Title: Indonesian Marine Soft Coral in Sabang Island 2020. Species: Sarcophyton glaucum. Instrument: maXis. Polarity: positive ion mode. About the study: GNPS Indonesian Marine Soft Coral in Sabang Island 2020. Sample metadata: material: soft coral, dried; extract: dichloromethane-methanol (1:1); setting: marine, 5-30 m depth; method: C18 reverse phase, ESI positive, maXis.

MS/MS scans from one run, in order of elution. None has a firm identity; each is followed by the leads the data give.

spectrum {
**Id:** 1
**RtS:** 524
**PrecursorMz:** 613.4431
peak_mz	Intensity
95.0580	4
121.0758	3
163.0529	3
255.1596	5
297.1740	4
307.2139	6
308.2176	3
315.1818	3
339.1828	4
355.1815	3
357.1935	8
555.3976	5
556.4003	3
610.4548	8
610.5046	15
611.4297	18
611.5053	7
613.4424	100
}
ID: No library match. Formula: undetermined.

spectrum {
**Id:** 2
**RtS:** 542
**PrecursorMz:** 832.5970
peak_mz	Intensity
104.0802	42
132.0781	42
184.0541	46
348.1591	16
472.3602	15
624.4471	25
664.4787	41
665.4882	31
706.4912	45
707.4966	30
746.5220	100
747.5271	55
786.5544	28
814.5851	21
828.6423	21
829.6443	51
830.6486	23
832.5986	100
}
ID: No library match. Formula: undetermined. Neutral losses: H2O to 814.5851, C2H6O to 786.5544.

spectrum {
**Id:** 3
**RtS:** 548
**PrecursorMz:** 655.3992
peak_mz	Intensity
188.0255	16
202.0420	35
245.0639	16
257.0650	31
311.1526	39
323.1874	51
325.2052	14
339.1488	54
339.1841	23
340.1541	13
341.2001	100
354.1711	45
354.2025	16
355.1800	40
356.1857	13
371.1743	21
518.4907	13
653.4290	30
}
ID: Best ion formula, uncertain: C40H56NaO6+. The call may need more than this one scan. Some main peaks are unassigned, so the spectrum may be mixed.

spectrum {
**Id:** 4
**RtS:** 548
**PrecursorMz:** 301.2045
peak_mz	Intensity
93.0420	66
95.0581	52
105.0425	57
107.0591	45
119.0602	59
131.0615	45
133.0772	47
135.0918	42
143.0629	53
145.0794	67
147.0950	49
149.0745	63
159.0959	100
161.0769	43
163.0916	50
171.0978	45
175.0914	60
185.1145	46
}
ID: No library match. Formula: undetermined.

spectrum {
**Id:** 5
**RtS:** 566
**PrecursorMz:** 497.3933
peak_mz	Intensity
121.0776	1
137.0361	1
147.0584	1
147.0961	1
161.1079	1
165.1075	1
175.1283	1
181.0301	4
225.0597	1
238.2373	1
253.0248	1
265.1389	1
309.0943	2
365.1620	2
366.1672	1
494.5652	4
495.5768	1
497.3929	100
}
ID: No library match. Formula: undetermined. Fragments with one fitting formula: 161.1079 C10H13N2+.

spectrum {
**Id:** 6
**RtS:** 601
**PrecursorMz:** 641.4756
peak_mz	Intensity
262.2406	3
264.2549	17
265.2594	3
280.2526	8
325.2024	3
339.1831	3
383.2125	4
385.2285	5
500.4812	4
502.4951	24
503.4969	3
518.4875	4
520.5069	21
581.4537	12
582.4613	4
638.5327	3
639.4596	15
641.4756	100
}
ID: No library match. Formula: undetermined. Neutral losses: C2H4O2 to 581.4537.

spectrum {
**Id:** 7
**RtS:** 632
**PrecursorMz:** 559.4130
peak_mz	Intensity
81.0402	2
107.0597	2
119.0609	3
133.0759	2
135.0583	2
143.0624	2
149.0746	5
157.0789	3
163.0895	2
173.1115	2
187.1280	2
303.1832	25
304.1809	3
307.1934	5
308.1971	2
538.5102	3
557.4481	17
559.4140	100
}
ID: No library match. Formula: undetermined. Fragments with one fitting formula: 119.0609 C7H7N2+.

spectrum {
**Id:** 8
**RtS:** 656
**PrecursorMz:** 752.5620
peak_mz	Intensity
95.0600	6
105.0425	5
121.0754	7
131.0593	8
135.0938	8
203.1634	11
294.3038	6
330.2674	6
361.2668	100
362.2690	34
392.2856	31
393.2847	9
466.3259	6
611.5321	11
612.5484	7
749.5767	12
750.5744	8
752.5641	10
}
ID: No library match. Formula: undetermined. Fragments with one fitting formula: 95.0600 C5H7N2+.
